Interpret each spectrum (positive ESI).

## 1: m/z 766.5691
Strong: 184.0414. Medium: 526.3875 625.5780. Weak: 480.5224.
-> Best ion formula, uncertain: C44H81NO7P+. This scan alone may not settle the call. Much of the strong signal is not assigned to this ion. Eluted at 52.4 min.

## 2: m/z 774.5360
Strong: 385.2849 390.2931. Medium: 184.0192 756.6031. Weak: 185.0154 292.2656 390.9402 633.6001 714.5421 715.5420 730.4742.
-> Composition C45H77NO7P+; not identified further. This scan alone may not settle the call. Eluted at 52.7 min.

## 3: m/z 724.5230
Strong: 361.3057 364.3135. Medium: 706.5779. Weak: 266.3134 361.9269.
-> Composition C41H75NO7P+; not identified further. This scan alone may not settle the call. Eluted at 53.3 min.

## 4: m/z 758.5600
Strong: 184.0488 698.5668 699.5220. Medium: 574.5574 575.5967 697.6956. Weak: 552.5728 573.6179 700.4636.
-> Best ion formula, uncertain: C42H81NO8P+. Eluted at 53.3 min.

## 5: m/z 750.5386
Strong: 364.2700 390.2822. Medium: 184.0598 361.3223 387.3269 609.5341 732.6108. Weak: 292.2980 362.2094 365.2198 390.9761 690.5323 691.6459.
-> Best ion formula, uncertain: C43H77NO7P+. Eluted at 53.7 min.

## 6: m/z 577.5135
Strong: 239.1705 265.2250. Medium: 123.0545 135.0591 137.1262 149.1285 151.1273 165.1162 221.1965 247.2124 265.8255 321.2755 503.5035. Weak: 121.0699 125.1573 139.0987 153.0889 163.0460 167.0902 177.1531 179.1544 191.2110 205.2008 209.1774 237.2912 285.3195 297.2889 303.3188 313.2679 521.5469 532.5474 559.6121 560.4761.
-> Composition C37H69O4+; not identified further. This scan alone may not settle the call. Eluted at 53.7 min.

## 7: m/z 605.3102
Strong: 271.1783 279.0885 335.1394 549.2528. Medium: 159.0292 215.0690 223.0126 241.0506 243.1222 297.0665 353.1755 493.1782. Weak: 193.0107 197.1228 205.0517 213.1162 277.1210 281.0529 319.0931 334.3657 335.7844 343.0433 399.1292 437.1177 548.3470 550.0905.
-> Composition C33H51O6P2+; not identified further. This scan alone may not settle the call. Eluted at 53.9 min.

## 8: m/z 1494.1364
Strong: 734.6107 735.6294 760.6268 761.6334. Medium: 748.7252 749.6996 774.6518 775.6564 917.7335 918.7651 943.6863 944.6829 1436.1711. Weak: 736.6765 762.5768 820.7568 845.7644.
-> Best ion formula, uncertain: C80H164N2NaO16P2+. Another ion of the same compound would help confirm this. Much of the strong signal is not assigned to this ion. Eluted at 53.9 min.

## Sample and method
Source: Mus musculus
Mass spectrometer: LTQ Orbitrap Velos
Study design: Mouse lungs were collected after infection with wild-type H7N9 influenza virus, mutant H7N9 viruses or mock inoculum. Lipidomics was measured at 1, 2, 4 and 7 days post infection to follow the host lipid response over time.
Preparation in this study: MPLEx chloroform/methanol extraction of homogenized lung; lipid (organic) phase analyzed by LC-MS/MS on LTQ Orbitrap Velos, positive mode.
Time: 4 days
Material: lung
Method: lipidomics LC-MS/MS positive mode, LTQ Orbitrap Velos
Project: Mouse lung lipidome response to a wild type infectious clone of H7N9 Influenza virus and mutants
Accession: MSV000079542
